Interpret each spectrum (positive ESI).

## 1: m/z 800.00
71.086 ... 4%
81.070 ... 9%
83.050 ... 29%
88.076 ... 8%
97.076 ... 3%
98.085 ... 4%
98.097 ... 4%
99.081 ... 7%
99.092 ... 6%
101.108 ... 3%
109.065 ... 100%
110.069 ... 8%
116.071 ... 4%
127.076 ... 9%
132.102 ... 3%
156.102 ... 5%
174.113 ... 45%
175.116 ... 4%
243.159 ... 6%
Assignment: Small ions: 174.113 C8H16NO3+, 156.102 C8H14NO2+, 127.076 C7H11O2+, 109.065 C7H9O+, 99.092 C5H11N2+, 99.081 C6H11O+, 88.076 C4H10NO+, 83.050 C5H7O+, 81.070 C6H9+. No formula scored well. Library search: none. Elutes at 6.8 min.

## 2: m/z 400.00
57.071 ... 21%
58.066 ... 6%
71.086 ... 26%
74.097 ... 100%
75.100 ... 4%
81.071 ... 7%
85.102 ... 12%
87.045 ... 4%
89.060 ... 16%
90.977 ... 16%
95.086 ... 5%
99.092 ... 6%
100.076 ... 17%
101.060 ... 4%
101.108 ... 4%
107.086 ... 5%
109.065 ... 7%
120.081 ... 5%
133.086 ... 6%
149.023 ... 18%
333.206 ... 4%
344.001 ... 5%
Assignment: Small ions: 133.086 C6H13O3+, 120.081 C8H10N+, 109.065 C7H9O+, 100.076 C5H10NO+, 99.092 C5H11N2+, 89.060 C4H9O2+, 85.102 C6H13+, 81.071 C6H9+, 74.097 C4H12N+, 71.086 C5H11+. Often a marker: 89.060 (polyethylene glycol unit); isomers are possible. No formula scored well. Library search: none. Elutes at 6.8 min.

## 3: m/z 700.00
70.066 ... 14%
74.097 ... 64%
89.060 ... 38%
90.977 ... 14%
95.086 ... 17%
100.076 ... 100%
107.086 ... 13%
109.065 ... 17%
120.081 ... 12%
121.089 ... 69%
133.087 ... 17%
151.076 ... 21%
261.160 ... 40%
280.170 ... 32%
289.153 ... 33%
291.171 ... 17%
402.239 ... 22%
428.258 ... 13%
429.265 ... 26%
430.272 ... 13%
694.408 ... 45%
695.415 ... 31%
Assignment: Small ions: 151.076 C9H11O2+, 133.087 C6H13O3+, 120.081 C8H10N+, 109.065 C7H9O+, 107.086 C8H11+, 100.076 C5H10NO+, 95.086 C7H11+, 89.060 C4H9O2+, 70.066 C4H8N+. Often a marker: 133.087 (polyethylene glycol unit), 89.060 (polyethylene glycol unit); isomers are possible. No formula scored well. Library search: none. Elutes at 6.8 min.

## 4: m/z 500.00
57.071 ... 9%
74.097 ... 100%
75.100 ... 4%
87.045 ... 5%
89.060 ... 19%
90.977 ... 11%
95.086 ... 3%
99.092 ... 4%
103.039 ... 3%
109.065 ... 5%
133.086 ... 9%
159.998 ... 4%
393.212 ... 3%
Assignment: Small ions: 133.086 C6H13O3+, 89.060 C4H9O2+, 74.097 C4H12N+. Often a marker: 89.060 (polyethylene glycol unit); isomers are possible. No formula scored well. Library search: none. Elutes at 6.8 min.

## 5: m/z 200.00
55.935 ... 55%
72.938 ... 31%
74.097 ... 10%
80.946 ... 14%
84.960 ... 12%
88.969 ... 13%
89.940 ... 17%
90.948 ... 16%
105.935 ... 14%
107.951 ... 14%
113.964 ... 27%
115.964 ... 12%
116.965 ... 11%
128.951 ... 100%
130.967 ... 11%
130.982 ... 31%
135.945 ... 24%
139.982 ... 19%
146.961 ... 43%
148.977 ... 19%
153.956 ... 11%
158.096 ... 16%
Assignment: Likely inorganic or metal-containing ion. (p = 0.80). Elutes at 6.7 min.

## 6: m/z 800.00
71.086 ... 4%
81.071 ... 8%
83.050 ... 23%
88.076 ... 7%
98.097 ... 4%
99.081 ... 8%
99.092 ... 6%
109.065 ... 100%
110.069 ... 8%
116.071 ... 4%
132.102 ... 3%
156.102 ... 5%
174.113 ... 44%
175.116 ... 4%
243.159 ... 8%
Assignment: Small ions: 174.113 C8H16NO3+, 109.065 C7H9O+, 99.092 C5H11N2+, 99.081 C6H11O+, 88.076 C4H10NO+, 83.050 C5H7O+, 81.071 C6H9+. No formula scored well. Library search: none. Elutes at 6.8 min.

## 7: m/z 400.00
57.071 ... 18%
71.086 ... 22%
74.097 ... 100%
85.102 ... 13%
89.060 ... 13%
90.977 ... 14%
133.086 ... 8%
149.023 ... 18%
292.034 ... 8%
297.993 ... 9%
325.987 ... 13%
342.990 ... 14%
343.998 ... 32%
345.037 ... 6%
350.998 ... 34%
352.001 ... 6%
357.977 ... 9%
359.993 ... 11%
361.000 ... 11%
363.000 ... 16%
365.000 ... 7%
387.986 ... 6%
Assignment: Small ions: 133.086 C6H13O3+, 89.060 C4H9O2+, 85.102 C6H13+, 74.097 C4H12N+, 71.086 C5H11+. No formula scored well. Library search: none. Elutes at 6.7 min.

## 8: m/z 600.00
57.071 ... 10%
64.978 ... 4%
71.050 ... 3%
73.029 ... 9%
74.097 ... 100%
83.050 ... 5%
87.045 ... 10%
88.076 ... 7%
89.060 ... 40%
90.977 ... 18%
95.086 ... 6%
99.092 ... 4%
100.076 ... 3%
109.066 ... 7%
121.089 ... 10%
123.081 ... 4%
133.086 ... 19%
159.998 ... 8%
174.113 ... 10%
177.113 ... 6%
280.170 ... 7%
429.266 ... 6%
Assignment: Small ions: 174.113 C8H16NO3+, 133.086 C6H13O3+, 95.086 C7H11+, 89.060 C4H9O2+, 88.076 C4H10NO+, 87.045 C4H7O2+, 74.097 C4H12N+. Often a marker: 133.086 (polyethylene glycol unit), 89.060 (polyethylene glycol unit); isomers are possible. No formula scored well. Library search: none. Elutes at 6.8 min.

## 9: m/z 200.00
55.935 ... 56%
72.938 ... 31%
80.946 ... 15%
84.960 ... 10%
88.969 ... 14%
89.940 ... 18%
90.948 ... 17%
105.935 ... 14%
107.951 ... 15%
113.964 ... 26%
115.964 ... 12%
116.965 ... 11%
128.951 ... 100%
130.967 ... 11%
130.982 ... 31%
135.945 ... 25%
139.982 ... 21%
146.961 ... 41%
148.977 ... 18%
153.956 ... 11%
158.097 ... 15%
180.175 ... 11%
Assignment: Likely inorganic or metal-containing ion. (p = 0.80). Elutes at 6.8 min.

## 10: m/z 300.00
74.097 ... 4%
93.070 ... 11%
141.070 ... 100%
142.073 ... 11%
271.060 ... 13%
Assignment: Small ions: 93.070 C7H9+. No formula scored well. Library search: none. Elutes at 6.8 min.

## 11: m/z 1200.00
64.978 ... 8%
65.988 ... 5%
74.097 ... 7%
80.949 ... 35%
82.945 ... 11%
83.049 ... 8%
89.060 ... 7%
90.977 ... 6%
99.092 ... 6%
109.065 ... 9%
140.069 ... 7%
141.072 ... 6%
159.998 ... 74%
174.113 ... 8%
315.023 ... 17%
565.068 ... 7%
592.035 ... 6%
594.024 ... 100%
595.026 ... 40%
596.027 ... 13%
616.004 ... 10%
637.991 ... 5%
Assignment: Small ions: 174.113 C8H16NO3+, 109.065 C7H9O+, 99.092 C5H11N2+, 89.060 C4H9O2+, 83.049 C5H7O+, 74.097 C4H12N+. No formula scored well. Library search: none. Elutes at 6.7 min.

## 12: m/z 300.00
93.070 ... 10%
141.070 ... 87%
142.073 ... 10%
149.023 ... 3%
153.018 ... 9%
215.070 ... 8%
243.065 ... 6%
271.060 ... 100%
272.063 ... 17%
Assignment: Small ions: 93.070 C7H9+. No formula scored well. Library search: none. Elutes at 6.7 min.

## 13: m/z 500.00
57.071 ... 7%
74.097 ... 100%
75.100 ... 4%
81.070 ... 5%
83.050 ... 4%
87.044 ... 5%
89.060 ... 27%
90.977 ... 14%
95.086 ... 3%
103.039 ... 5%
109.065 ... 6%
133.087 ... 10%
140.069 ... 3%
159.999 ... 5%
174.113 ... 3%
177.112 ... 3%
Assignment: Small ions: 133.087 C6H13O3+, 109.065 C7H9O+, 103.039 C4H7O3+, 89.060 C4H9O2+, 74.097 C4H12N+. Often a marker: 89.060 (polyethylene glycol unit); isomers are possible. No formula scored well. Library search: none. Elutes at 6.7 min.

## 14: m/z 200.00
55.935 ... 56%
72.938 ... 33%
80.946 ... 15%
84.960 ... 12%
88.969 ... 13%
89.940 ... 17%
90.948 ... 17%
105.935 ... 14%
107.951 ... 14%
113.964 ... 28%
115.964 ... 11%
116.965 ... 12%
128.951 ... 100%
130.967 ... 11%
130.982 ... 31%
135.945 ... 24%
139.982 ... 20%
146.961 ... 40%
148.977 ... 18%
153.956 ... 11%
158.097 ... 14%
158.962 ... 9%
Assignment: Likely inorganic or metal-containing ion. (p = 0.80). Elutes at 6.8 min.

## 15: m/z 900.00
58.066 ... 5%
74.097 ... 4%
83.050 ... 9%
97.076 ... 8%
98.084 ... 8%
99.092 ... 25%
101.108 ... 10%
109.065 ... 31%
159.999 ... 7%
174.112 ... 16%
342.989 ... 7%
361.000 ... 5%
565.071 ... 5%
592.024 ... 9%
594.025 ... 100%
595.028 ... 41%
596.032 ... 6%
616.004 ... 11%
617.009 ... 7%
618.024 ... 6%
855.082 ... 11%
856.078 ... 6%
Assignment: Small ions: 109.065 C7H9O+, 101.108 C5H13N2+, 99.092 C5H11N2+, 97.076 C5H9N2+, 83.050 C5H7O+. No formula scored well. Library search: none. Elutes at 6.7 min.

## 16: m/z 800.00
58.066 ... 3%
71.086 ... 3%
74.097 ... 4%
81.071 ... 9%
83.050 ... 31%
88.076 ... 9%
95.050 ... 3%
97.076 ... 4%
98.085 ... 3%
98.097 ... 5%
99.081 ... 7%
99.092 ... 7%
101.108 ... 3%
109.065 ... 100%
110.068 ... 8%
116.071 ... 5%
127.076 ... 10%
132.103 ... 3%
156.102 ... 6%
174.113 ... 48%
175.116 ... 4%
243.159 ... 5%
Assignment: Small ions: 174.113 C8H16NO3+, 156.102 C8H14NO2+, 127.076 C7H11O2+, 109.065 C7H9O+, 99.092 C5H11N2+, 99.081 C6H11O+, 88.076 C4H10NO+, 83.050 C5H7O+, 81.071 C6H9+. No formula scored well. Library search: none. Elutes at 6.7 min.

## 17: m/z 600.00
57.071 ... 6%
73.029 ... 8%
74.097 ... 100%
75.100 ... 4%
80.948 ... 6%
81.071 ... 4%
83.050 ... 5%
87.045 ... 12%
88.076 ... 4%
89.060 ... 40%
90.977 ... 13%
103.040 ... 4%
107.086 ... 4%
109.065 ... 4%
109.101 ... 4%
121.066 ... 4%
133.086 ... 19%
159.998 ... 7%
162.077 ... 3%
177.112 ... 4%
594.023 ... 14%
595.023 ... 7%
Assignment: Small ions: 133.086 C6H13O3+, 89.060 C4H9O2+, 87.045 C4H7O2+, 74.097 C4H12N+, 73.029 C3H5O2+, 57.071 C4H9+. Often a marker: 133.086 (polyethylene glycol unit), 89.060 (polyethylene glycol unit); isomers are possible. No formula scored well. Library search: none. Elutes at 6.7 min.

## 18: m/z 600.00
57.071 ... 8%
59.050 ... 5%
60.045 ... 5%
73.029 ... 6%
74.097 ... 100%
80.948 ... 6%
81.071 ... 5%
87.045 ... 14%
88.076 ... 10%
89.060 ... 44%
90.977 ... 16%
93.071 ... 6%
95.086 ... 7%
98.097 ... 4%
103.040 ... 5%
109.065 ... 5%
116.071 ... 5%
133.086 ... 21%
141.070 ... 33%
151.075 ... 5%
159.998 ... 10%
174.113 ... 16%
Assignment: Small ions: 174.113 C8H16NO3+, 141.070 C11H9+, 133.086 C6H13O3+, 109.065 C7H9O+, 103.040 C4H7O3+, 95.086 C7H11+, 93.071 C7H9+, 89.060 C4H9O2+, 87.045 C4H7O2+, 74.097 C4H12N+, 73.029 C3H5O2+. Often a marker: 133.086 (polyethylene glycol unit), 89.060 (polyethylene glycol unit); isomers are possible. No formula scored well. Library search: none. Elutes at 6.8 min.

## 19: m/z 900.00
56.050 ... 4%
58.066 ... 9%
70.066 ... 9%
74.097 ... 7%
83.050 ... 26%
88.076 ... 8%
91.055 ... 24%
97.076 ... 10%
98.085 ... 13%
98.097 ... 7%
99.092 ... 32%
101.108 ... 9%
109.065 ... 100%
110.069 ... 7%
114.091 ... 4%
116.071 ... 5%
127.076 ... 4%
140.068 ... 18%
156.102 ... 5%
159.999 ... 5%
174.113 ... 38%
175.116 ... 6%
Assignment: Small ions: 174.113 C8H16NO3+, 116.071 C5H10NO2+, 109.065 C7H9O+, 101.108 C5H13N2+, 99.092 C5H11N2+, 98.097 C6H12N+, 97.076 C5H9N2+, 91.055 C7H7+, 88.076 C4H10NO+, 83.050 C5H7O+, 74.097 C4H12N+, 70.066 C4H8N+. Often a marker: 91.055 (benzyl or tropylium); isomers are possible. No formula scored well. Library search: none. Elutes at 6.8 min.

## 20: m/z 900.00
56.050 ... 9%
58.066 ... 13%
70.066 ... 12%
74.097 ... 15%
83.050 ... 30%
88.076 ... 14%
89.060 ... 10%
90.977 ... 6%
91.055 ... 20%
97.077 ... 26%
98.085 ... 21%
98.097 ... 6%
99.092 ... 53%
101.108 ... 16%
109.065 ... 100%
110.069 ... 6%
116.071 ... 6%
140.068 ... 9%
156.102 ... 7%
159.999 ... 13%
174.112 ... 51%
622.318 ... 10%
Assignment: Small ions: 174.112 C8H16NO3+, 156.102 C8H14NO2+, 116.071 C5H10NO2+, 109.065 C7H9O+, 101.108 C5H13N2+, 99.092 C5H11N2+, 98.097 C6H12N+, 97.077 C5H9N2+, 91.055 C7H7+, 89.060 C4H9O2+, 88.076 C4H10NO+, 83.050 C5H7O+. Often a marker: 91.055 (benzyl or tropylium); isomers are possible. No formula scored well. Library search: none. Elutes at 6.8 min.

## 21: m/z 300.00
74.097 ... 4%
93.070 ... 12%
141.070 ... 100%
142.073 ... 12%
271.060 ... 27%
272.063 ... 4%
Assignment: Small ions: 93.070 C7H9+. No formula scored well. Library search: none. Elutes at 6.8 min.

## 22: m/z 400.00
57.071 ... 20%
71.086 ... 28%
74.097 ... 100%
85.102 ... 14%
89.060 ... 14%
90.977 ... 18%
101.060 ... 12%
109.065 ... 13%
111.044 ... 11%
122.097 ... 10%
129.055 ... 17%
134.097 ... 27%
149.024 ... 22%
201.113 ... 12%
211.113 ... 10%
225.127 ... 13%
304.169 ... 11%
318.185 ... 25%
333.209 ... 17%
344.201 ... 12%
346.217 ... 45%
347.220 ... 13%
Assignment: Small ions: 134.097 C9H12N+, 129.055 C6H9O3+, 122.097 C8H12N+, 111.044 C6H7O2+, 109.065 C7H9O+, 101.060 C5H9O2+, 89.060 C4H9O2+, 85.102 C6H13+, 74.097 C4H12N+, 71.086 C5H11+. No formula scored well. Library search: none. Elutes at 6.8 min.

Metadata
Acquired on: Q Exactive HF
Preparation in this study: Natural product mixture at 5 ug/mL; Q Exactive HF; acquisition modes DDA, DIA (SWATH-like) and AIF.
Run details: dose: 5 ug/mL; method: data-independent acquisition (DIA/SWATH), Q Exactive HF; material: mixture of natural product standards; run type: standard
Dataset: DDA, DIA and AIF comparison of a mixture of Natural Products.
Keywords: DDA MS/MS, DIA, AIF, Natural Products
